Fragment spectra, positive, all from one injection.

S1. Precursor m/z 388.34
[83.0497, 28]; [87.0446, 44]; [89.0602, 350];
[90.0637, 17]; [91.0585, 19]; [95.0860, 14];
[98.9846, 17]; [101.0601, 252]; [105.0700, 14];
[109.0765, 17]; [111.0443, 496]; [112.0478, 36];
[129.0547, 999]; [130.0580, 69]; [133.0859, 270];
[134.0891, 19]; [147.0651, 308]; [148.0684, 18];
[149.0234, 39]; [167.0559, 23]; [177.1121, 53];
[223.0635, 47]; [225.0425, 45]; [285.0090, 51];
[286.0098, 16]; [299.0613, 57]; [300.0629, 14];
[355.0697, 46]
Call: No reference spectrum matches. Formula: undetermined. Small ions: 111.0443 C6H7O2+, 101.0601 C5H9O2+, 89.0602 C4H9O2+. Observed at 3400 s.

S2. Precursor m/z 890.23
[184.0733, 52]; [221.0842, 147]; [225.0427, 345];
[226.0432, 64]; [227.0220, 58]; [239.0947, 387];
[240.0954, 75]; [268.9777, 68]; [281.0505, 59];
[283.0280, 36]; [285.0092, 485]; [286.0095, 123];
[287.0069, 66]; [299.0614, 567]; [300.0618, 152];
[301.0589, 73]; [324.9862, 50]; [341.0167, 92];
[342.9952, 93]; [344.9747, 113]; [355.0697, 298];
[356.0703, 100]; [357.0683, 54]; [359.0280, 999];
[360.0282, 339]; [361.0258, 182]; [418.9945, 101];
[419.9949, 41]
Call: Reads as siloxane background ion. Confidence 0.95. Observed at 3402 s.

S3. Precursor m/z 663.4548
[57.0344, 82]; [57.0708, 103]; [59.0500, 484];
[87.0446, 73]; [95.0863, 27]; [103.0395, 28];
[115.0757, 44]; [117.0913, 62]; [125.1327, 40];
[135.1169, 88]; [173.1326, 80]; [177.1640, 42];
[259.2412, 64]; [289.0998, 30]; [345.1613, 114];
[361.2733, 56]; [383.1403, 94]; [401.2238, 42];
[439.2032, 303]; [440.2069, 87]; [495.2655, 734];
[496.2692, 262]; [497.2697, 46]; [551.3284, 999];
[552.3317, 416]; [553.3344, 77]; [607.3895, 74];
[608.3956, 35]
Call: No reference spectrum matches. Formula: undetermined. Small ions: 135.1169 C10H15+, 117.0913 C6H13O2+, 87.0446 C4H7O2+, 59.0500 C3H7O+, 57.0708 C4H9+, 57.0344 C3H5O+. Observed at 3402 s.

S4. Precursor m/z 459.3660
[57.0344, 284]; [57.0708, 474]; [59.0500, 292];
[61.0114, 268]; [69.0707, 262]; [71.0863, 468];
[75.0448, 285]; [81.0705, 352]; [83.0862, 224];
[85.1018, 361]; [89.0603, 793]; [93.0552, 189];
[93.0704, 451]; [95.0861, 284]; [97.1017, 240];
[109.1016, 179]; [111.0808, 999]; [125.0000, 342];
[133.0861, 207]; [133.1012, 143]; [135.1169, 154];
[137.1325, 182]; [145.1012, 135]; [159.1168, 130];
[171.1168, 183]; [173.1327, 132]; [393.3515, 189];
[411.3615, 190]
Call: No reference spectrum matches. Formula: undetermined. Small ions: 173.1327 C13H17+, 135.1169 C10H15+, 111.0808 C7H11O+, 109.1016 C8H13+, 97.1017 C7H13+, 95.0861 C7H11+, 93.0704 C7H9+, 93.0552 C3H9O3+, 89.0603 C4H9O2+, 85.1018 C6H13+, 83.0862 C6H11+, 81.0705 C6H9+, 75.0448 C3H7O2+, 71.0863 C5H11+, 69.0707 C5H9+, 59.0500 C3H7O+, 57.0708 C4H9+, 57.0344 C3H5O+. Observed at 3403 s.

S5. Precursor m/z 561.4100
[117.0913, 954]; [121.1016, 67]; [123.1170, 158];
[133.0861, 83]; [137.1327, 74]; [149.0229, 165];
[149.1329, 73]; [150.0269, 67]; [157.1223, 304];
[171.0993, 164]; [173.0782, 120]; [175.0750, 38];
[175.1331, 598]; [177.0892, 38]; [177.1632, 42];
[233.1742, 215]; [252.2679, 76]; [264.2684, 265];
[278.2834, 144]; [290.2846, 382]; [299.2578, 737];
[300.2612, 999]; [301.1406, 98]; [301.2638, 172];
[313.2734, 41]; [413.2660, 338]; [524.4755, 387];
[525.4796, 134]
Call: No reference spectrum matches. Formula: undetermined. Small ions: 149.1329 C11H17+, 137.1327 C10H17+, 123.1170 C9H15+, 121.1016 C9H13+, 117.0913 C6H13O2+. Observed at 3404 s.

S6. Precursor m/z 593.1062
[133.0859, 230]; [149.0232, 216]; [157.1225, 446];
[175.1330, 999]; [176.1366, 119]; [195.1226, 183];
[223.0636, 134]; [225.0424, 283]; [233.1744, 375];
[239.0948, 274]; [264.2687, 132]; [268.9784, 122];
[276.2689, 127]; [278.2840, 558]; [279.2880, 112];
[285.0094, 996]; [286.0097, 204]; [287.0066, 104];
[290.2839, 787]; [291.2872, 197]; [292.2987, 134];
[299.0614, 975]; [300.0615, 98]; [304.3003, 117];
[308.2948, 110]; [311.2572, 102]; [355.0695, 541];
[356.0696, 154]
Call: Reads as siloxane background ion. Confidence 0.95. Observed at 3404 s.

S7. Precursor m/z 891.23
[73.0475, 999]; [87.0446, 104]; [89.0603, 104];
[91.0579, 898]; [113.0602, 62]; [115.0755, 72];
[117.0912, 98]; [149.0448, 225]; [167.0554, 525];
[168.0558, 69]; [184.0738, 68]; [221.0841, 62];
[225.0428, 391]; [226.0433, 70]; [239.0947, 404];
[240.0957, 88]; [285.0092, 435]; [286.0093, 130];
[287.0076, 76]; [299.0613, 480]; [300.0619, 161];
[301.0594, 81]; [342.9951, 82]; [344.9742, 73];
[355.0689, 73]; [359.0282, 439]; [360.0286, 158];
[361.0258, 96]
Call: Reads as siloxane background ion. Confidence 0.95. Observed at 3404 s.

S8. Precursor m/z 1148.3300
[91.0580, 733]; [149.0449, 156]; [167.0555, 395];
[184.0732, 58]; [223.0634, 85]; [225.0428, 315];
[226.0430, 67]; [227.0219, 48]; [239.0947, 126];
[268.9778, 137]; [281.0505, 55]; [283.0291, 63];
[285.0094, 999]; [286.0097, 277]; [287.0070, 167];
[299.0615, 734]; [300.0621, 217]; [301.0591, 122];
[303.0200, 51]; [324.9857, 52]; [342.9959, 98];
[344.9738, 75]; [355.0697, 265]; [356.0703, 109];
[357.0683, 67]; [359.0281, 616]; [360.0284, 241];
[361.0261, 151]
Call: Reads as siloxane background ion. Confidence 0.95. Observed at 3405 s.

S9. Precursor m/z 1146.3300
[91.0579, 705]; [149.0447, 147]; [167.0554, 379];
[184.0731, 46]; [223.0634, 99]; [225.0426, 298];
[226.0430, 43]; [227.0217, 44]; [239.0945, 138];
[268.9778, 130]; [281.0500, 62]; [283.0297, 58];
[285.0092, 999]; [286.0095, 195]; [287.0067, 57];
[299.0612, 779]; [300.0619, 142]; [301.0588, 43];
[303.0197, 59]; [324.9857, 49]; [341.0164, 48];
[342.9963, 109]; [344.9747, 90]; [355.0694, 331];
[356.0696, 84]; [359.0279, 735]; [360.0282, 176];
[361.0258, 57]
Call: Reads as siloxane background ion. Confidence 0.95. Observed at 3405 s.

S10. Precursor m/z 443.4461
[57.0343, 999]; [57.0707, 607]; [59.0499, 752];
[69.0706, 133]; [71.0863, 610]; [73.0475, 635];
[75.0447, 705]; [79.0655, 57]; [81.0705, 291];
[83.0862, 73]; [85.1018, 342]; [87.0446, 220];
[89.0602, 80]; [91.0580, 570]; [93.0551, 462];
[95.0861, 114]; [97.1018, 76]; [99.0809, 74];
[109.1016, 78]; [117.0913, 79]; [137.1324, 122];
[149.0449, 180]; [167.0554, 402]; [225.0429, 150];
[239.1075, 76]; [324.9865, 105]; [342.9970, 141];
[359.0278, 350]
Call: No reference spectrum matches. Formula: undetermined. Small ions: 117.0913 C6H13O2+, 109.1016 C8H13+, 99.0809 C6H11O+, 97.1018 C7H13+, 95.0861 C7H11+, 93.0551 C3H9O3+, 89.0602 C4H9O2+, 87.0446 C4H7O2+, 85.1018 C6H13+, 83.0862 C6H11+, 81.0705 C6H9+, 75.0447 C3H7O2+, 71.0863 C5H11+, 69.0706 C5H9+, 59.0499 C3H7O+, 57.0707 C4H9+, 57.0343 C3H5O+. Observed at 3406 s.

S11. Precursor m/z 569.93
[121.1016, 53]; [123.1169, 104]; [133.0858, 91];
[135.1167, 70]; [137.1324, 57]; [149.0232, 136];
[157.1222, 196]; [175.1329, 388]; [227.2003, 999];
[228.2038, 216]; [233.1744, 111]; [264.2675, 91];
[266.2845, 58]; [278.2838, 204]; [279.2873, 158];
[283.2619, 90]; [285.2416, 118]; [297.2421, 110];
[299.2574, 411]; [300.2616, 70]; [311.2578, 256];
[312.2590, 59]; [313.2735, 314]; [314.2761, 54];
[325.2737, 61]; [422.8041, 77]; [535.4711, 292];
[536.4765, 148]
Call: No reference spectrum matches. Formula: undetermined. Small ions: 123.1169 C9H15+, 121.1016 C9H13+. Observed at 3406 s.

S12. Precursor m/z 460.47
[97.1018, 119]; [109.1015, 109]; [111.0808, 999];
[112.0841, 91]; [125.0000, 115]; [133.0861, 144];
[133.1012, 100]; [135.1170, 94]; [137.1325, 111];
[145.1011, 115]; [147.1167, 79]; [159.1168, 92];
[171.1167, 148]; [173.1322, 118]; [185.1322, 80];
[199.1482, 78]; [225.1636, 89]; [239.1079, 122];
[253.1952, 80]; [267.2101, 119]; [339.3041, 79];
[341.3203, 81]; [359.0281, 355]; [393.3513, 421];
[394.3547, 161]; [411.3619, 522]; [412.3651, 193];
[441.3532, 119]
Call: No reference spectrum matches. Formula: undetermined. Small ions: 135.1170 C10H15+, 111.0808 C7H11O+, 109.1015 C8H13+, 97.1018 C7H13+. Observed at 3406 s.

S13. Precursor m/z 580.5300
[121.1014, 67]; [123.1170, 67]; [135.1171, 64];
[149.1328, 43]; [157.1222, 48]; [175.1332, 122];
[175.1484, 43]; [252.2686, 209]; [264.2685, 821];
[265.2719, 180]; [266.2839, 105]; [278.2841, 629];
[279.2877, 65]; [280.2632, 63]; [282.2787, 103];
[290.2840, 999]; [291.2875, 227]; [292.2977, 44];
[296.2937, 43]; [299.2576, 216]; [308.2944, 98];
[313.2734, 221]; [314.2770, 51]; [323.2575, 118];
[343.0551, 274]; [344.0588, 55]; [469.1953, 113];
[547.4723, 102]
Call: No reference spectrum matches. Formula: undetermined. Small ions: 135.1171 C10H15+, 123.1170 C9H15+, 121.1014 C9H13+. Observed at 3408 s.

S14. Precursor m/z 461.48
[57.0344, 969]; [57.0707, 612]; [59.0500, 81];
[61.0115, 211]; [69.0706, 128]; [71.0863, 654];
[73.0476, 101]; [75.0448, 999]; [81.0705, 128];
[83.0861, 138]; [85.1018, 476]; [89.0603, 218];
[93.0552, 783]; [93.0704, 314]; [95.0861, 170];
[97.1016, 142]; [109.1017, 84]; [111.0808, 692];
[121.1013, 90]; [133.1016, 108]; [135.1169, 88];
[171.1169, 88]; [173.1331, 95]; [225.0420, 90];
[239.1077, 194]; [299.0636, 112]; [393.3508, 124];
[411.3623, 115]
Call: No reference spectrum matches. Formula: undetermined. Small ions: 173.1331 C13H17+, 121.1013 C9H13+, 111.0808 C7H11O+, 109.1017 C8H13+, 97.1016 C7H13+, 95.0861 C7H11+, 93.0704 C7H9+, 93.0552 C3H9O3+, 89.0603 C4H9O2+, 85.1018 C6H13+, 83.0861 C6H11+, 81.0705 C6H9+, 75.0448 C3H7O2+, 71.0863 C5H11+, 69.0706 C5H9+, 59.0500 C3H7O+, 57.0707 C4H9+, 57.0344 C3H5O+. Observed at 3411 s.

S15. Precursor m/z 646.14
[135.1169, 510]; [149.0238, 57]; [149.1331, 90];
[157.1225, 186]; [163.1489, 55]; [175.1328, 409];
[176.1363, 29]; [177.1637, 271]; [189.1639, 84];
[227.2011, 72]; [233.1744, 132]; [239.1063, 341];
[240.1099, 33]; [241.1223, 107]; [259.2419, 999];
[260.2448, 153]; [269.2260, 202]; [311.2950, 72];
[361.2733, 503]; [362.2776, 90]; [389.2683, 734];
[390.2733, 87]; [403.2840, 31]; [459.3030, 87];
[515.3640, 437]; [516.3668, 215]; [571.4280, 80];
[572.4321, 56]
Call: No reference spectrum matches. Formula: undetermined. Small ions: 163.1489 C12H19+, 149.1331 C11H17+, 135.1169 C10H15+. Observed at 3411 s.

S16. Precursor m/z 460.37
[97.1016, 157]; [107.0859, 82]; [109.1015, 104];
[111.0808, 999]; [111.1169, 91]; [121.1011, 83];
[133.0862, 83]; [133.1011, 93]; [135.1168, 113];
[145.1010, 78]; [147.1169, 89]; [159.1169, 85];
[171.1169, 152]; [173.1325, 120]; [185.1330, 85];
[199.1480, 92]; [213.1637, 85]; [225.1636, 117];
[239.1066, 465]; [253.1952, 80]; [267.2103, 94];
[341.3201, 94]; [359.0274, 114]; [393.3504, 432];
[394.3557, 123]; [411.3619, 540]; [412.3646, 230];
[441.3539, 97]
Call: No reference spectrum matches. Formula: undetermined. Small ions: 111.1169 C8H15+, 111.0808 C7H11O+, 109.1015 C8H13+, 107.0859 C8H11+, 97.1016 C7H13+. Observed at 3413 s.

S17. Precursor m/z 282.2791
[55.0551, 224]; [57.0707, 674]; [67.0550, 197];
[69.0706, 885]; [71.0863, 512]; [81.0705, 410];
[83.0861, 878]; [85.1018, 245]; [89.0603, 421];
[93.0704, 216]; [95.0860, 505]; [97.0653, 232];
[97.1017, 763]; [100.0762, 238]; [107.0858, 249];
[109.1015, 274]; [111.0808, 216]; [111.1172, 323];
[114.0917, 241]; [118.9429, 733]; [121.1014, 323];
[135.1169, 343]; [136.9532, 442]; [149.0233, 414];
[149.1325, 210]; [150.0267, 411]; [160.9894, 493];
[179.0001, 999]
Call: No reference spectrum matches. Formula: undetermined. Small ions: 114.0917 C6H12NO+, 111.1172 C8H15+, 111.0808 C7H11O+, 109.1015 C8H13+, 100.0762 C5H10NO+, 97.1017 C7H13+, 97.0653 C6H9O+, 95.0860 C7H11+, 85.1018 C6H13+, 83.0861 C6H11+, 81.0705 C6H9+, 71.0863 C5H11+, 69.0706 C5H9+, 67.0550 C5H7+, 57.0707 C4H9+, 55.0551 C4H7+. Observed at 3414 s.

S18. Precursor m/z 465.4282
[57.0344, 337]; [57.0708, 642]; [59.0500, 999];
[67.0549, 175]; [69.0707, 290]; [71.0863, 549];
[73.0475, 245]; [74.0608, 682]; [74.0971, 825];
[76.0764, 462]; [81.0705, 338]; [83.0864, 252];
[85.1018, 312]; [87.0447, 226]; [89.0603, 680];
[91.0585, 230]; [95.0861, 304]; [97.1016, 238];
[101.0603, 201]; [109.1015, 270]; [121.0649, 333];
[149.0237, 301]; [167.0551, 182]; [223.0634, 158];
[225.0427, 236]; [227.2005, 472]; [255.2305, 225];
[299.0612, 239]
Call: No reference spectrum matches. Formula: undetermined. Small ions: 149.0237 C8H5O3+, 109.1015 C8H13+, 101.0603 C5H9O2+, 97.1016 C7H13+, 95.0861 C7H11+, 89.0603 C4H9O2+, 87.0447 C4H7O2+, 85.1018 C6H13+, 83.0864 C6H11+, 81.0705 C6H9+, 76.0764 C3H10NO+, 74.0971 C4H12N+, 74.0608 C3H8NO+, 71.0863 C5H11+, 69.0707 C5H9+, 67.0549 C5H7+, 59.0500 C3H7O+, 57.0708 C4H9+, 57.0344 C3H5O+. Observed at 3415 s.

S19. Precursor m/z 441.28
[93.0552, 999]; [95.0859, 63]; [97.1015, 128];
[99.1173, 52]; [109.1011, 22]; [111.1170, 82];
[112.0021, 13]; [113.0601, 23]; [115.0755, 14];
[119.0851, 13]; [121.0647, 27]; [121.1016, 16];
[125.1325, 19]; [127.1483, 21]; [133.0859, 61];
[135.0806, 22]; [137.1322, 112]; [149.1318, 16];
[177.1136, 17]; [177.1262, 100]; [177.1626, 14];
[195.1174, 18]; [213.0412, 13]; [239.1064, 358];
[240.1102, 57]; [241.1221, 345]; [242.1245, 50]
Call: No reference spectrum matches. Formula: undetermined. Small ions: 111.1170 C8H15+, 99.1173 C7H15+, 97.1015 C7H13+, 95.0859 C7H11+, 93.0552 C3H9O3+. Observed at 3416 s.

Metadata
Organism: Theonella swinhoei
MS platform: Q Exactive
Preparation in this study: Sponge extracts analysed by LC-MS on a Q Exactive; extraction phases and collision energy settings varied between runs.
Title: Theonella swinhoei (white chemotype)
Repository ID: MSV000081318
